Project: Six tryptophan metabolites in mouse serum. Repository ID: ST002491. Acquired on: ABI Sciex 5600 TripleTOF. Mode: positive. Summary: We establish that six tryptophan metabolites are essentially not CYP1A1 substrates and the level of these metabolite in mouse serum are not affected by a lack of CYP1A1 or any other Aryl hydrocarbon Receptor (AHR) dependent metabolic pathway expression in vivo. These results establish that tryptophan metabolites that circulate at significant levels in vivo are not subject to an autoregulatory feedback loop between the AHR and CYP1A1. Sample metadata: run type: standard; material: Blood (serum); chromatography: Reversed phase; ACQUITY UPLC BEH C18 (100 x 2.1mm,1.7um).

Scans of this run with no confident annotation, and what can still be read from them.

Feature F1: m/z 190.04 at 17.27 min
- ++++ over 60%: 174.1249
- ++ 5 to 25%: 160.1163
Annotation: Reads as inorganic or metal-containing ion. A better scan would help confirm this.

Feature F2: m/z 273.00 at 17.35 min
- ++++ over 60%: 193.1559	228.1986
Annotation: Reads as inorganic or metal-containing ion. A better scan would help confirm this.

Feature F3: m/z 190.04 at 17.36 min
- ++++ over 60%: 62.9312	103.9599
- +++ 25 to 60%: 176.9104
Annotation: Reads as inorganic or metal-containing ion. A better scan would help confirm this.
